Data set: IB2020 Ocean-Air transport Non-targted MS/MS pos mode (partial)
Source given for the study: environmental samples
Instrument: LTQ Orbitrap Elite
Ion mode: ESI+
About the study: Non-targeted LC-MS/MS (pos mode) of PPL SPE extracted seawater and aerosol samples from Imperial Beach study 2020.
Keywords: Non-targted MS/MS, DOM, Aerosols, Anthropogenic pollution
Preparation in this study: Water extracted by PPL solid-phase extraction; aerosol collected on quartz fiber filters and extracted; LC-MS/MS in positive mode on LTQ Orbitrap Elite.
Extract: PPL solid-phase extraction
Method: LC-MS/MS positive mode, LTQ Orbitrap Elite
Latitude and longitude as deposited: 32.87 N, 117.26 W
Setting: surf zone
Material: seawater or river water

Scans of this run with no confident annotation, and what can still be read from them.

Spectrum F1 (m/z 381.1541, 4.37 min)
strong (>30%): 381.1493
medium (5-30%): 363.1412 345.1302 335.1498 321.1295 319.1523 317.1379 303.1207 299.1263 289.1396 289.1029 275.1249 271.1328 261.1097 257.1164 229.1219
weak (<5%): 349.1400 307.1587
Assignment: Precursor loses H2O to 363.1412, CH2O2 + H2O to 317.1379.

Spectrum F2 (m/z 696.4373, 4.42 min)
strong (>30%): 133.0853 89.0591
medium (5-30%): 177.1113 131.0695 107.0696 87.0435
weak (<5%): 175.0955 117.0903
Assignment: Likely HO-PEG15-OH, OCCOCCOCCOCCOCCOCCOCCOCCOCCOCCOCCOCCOCCOCCOCCO (C30H62O16, [M+NH4]+). Class: Organooxygen compounds.
Ranked candidates for C30H62O16 [M+NH4]+: 0.89 HO-PEG15-OH, OCCOCCOCCOCCOCCOCCOCCOCCOCCOCCOCCOCCOCCOCCOCCO; 0.11 not listed
Peak assignments: 87.0435 = C4H7O2+; 89.0591 = C4H9O2+; 107.0696 = C4H11O3+; 131.0695 = C6H11O3+; 133.0853 = C6H13O3+; 177.1113 = C8H17O4+

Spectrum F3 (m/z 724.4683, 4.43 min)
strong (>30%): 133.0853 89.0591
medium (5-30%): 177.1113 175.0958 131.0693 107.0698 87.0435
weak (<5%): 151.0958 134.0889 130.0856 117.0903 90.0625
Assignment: Best ion formula, uncertain: C32H70NO16+.
Ranked candidates for C32H66O16 [M+NH4]+: 0.11 OCCOCCOCCOCCOCCOCCOCCOCCCCOCCOCCOCCOCCOCCOCCOCCO (in silico); 0.04 CCOCCOCCOCCOCCOCCOCCOCCOCCOCCOCCOCCOCCOCCOCCOCCO; 0.85 not listed
Peak assignments: 87.0435 = C4H7O2+; 89.0591 = C4H9O2+; 107.0698 = C4H11O3+; 131.0693 = C6H11O3+; 133.0853 = C6H13O3+; 175.0958 = C8H15O4+; 177.1113 = C8H17O4+

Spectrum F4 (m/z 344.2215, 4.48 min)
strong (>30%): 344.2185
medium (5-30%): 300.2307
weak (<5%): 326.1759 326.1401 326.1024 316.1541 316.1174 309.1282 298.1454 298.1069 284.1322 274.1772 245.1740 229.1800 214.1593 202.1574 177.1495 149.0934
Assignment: Ion formula C21H30NO3+; adduct and structure open. A better scan would help confirm this.
Ranked candidates for C21H29NO3 [M+H]+: 0.30 CCc1cc(CCC2(C3CCCC3)CC(=O)CC(=O)O2)cc(CC)n1; 0.70 not listed
Peak assignments: 202.1574 = C14H20N+ (C7H10O3 lost); 300.2307 = C20H30NO+ (CO2 lost); 344.2185 = precursor

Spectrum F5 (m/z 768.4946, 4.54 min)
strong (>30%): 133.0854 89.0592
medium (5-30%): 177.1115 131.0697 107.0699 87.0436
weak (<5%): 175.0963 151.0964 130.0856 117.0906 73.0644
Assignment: C34H74NO17+; most likely C34H70O17 as [M+NH4]+. No structure assigned. Class: Organooxygen compounds.
Ranked candidates for C34H70O17 [M+NH4]+: 0.07 CCC(CO)(COCCOCCOCCOCCOCCOCCOCCO)COCCOCCOCCOCCOCCOCCOCCO (in silico); 0.04 CCC(COCCOCCOCCOCCO)(COCCOCCOCCOCCOCCO)COCCOCCOCCOCCOCCO (in silico); 0.89 not listed
Peak assignments: 87.0436 = C4H7O2+; 89.0592 = C4H9O2+; 107.0699 = C4H11O3+; 131.0697 = C6H11O3+; 133.0854 = C6H13O3+; 177.1115 = C8H17O4+

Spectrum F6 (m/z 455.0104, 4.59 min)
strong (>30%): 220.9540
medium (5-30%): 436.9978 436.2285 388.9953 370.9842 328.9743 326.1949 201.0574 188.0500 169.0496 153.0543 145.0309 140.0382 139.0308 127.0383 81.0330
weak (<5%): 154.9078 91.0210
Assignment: By mass alone: 169.0496 C9H5N4+, 153.0543 C8H9O3+, 127.0383 C6H7O3+, 81.0330 C5H5O+.

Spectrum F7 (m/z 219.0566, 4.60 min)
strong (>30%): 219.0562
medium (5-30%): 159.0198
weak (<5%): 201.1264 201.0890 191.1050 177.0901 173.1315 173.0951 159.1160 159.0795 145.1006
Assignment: Best ion formula, uncertain: C12H12O2P+.

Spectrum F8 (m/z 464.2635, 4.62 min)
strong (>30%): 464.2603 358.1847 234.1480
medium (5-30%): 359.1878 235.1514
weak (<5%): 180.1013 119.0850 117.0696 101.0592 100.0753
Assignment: Best ion formula, uncertain: C25H38NO7+.
Peak assignments: 180.1013 = C10H14NO2+; 234.1480 = C14H20NO2+; 358.1847 = C17H28NO7+ (C8H10 lost); 464.2603 = precursor

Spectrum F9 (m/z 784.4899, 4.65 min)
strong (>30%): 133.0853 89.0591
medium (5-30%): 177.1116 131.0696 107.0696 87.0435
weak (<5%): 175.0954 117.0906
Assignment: Likely HO-PEG17-OH, OCCOCCOCCOCCOCCOCCOCCOCCOCCOCCOCCOCCOCCOCCOCCOCCOCCO (C34H70O18, [M+NH4]+). Class: Organooxygen compounds.
Ranked candidates for C34H70O18 [M+NH4]+: 0.87 HO-PEG17-OH, OCCOCCOCCOCCOCCOCCOCCOCCOCCOCCOCCOCCOCCOCCOCCOCCOCCO; 0.13 not listed
Peak assignments: 87.0435 = C4H7O2+; 89.0591 = C4H9O2+; 107.0696 = C4H11O3+; 131.0696 = C6H11O3+; 133.0853 = C6H13O3+; 175.0954 = C8H15O4+; 177.1116 = C8H17O4+

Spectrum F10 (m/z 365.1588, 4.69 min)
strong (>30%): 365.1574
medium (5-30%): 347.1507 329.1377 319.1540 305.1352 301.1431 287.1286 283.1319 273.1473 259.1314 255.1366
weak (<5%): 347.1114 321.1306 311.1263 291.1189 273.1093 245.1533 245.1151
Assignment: C19H25O7+; most likely C19H24O7 as [M+H]+. No structure assigned.

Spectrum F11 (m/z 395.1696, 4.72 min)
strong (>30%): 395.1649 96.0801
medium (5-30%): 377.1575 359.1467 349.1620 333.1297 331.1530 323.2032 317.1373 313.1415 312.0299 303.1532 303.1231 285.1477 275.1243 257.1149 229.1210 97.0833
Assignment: Reads as metal adduct ion.

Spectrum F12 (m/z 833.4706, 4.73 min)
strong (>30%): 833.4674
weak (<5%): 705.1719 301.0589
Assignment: Best ion formula, uncertain: C36H74NaO19+. A better scan would help confirm this.

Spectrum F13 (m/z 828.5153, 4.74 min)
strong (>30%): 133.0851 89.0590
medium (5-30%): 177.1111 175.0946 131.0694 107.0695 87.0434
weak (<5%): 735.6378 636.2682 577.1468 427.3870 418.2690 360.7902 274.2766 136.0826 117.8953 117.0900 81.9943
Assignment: [M+NH4]+ of C36H74O19; best candidate, uncertain: OCCOCCOCCOCCOCCOCCOCCOCCOCCOCCOCCOCCOCCOCCOCCOCCOCCOCCO.
Ranked candidates for C36H74O19 [M+NH4]+: 0.69 OCCOCCOCCOCCOCCOCCOCCOCCOCCOCCOCCOCCOCCOCCOCCOCCOCCOCCO; 0.31 not listed
Peak assignments: 87.0434 = C4H7O2+; 89.0590 = C4H9O2+; 107.0695 = C4H11O3+; 117.0900 = C6H13O2+; 131.0694 = C6H11O3+; 133.0851 = C6H13O3+; 177.1111 = C8H17O4+

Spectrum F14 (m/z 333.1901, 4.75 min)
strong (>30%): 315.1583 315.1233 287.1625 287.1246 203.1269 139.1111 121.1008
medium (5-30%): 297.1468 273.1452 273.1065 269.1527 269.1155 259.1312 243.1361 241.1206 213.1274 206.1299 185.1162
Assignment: C16H29O7+; most likely C16H28O7 as [M+H]+. No structure assigned. A better scan would help confirm this.
Ranked candidates for C16H28O7 [M+H]+: 0.15 O=C1CCCCCCC(=O)OCCOCCOCCOCCO1 (in silico); 0.85 not listed
Peak assignments: 121.1008 = C9H13+; 139.1111 = C9H15O+ (C7H14O6 lost); 185.1162 = C10H17O3+ (C6H12O4 lost); 203.1269 = C10H19O4+ (C6H10O3 lost); 206.1299 = C13H18O2+•; 213.1274 = C15H17O+ (CH12O6 lost); 243.1361 = C16H19O2+ (H10O5 lost)

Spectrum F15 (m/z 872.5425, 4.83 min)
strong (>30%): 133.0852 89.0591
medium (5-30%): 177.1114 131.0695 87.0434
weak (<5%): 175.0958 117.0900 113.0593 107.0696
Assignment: Likely OCCOCCOCCOCCOCCOCCOCCOCCOCCOCCOCCOCCOCCOCCOCCOCCOCCOCCOCCO (C38H78O20, [M+NH4]+).
Ranked candidates for C38H78O20 [M+NH4]+: 0.73 OCCOCCOCCOCCOCCOCCOCCOCCOCCOCCOCCOCCOCCOCCOCCOCCOCCOCCOCCO; 0.27 not listed
Peak assignments: 87.0434 = C4H7O2+; 89.0591 = C4H9O2+; 131.0695 = C6H11O3+; 133.0852 = C6H13O3+; 177.1114 = C8H17O4+

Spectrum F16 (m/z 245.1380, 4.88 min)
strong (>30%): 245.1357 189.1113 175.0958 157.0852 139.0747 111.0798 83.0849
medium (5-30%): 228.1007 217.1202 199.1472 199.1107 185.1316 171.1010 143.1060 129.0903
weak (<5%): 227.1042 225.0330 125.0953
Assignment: Precursor loses C6H10O5 to 83.0849. Candidate ion formulas, none certain: C12H21O5+, score 0.65. If right, neutral C12H20O5, [M+H]+. If C12H21O5+: peaks explained: 189.1113 C9H17O4+, 175.0958 C8H15O4+, 171.1010 C9H15O3+, 157.0852 C8H13O3+, 143.1060 C8H15O2+, 139.0747 C8H11O2+, 129.0903 C7H13O2+, 125.0953 C8H13O+, 111.0798 C7H11O+, 83.0849 C6H11+.

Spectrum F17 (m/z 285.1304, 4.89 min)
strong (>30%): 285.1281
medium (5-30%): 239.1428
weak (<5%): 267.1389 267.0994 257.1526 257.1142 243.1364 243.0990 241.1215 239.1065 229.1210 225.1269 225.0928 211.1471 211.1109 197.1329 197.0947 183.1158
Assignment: Reads as calcium adduct ion (CaC12H25N2OS+).

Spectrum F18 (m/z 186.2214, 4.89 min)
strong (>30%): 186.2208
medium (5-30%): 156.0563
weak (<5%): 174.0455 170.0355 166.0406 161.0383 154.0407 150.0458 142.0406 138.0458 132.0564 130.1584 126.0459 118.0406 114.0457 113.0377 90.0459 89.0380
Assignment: Best ion formula, uncertain: C12H28N+. This spectrum alone may not be enough to confirm it.

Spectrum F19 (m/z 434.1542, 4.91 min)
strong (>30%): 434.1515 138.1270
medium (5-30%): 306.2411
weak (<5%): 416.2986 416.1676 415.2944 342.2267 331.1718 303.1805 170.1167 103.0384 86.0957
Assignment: By mass alone: 138.1270 C9H16N+, 86.0957 C5H12N+.

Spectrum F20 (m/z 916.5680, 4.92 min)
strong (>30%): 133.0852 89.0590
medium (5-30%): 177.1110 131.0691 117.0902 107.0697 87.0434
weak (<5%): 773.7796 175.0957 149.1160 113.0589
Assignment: Likely OCCOCCOCCOCCOCCOCCOCCOCCOCCOCCOCCOCCOCCOCCOCCOCCOCCOCCOCCOCCO (C40H82O21, [M+NH4]+). Class: Organooxygen compounds.
Ranked candidates for C40H82O21 [M+NH4]+: 0.76 OCCOCCOCCOCCOCCOCCOCCOCCOCCOCCOCCOCCOCCOCCOCCOCCOCCOCCOCCOCCO; 0.24 not listed
Peak assignments: 87.0434 = C4H7O2+; 89.0590 = C4H9O2+; 107.0697 = C4H11O3+; 117.0902 = C6H13O2+; 131.0691 = C6H11O3+; 133.0852 = C6H13O3+; 175.0957 = C8H15O4+; 177.1110 = C8H17O4+

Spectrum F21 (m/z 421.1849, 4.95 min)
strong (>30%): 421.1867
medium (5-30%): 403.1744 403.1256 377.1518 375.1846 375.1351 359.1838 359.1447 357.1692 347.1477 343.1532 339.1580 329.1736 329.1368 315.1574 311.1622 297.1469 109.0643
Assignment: Candidate ion formulas, none certain: C22H29O8+, score 0.86. If right, neutral C22H28O8, [M+H]+. If C22H29O8+: fragments: 403.1744 C22H27O7+, 359.1838 C21H27O5+, 347.1477 C19H23O6+, 343.1532 C20H23O5+, 339.1580 C21H23O4+, 329.1736 C20H25O4+, 329.1368 C19H21O5+, 315.1574 C19H23O4+, 311.1622 C20H23O3+, 297.1469 C19H21O3+, 109.0643 C7H9O+.

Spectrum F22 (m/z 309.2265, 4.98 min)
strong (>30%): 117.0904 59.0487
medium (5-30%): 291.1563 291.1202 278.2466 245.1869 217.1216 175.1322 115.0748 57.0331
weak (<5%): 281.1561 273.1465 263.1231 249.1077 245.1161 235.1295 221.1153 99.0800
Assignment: C15H33O6+; most likely C15H32O6 as [M+H]+. No structure assigned. A better scan would help confirm this.
Ranked candidates for C15H32O6 [M+H]+: 0.30 PPG (5), CC(O)COC(C)COC(C)COC(C)COC(C)CO; 0.19 CC(O)COC(C)COCC(C)OCC(C)OCC(C)O; 0.04 CC(O)COCC(C)OC(C)COCC(C)OC(C)CO; 0.47 not listed
Peak assignments: 57.0331 = C3H5O+; 59.0487 = C3H7O+; 99.0800 = C6H11O+; 115.0748 = C6H11O2+ (C9H22O4 lost); 117.0904 = C6H13O2+ (C9H20O4 lost); 175.1322 = C9H19O3+ (C6H14O3 lost)

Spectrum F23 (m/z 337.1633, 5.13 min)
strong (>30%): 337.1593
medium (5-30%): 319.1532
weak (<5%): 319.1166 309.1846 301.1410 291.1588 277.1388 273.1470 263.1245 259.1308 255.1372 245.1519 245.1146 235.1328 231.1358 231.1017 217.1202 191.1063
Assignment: Precursor loses 2 H2O to 301.1410, CH2O2 + H2O to 273.1470.

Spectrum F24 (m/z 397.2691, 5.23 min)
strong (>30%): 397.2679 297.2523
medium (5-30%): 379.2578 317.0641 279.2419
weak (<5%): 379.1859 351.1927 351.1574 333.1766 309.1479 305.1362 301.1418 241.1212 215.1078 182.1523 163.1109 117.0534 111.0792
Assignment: Precursor loses H2O to 379.2578. Candidate ion formulas, none certain: C21H37N2O5+, score 0.93. If right, neutral C21H36N2O5, [M+H]+. If C21H37N2O5+: main product ions: 379.2578 C21H35N2O4+, 297.2523 C17H33N2O2+, 279.2419 C17H31N2O+.

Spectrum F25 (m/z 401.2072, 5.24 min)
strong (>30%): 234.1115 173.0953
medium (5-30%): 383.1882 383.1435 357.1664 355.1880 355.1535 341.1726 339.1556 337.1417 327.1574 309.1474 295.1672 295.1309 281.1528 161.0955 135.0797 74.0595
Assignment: By mass alone: 135.0797 C9H11O+, 74.0595 C3H8NO+. Candidate ion formulas, none certain: C22H29N2O5+, score 0.43.
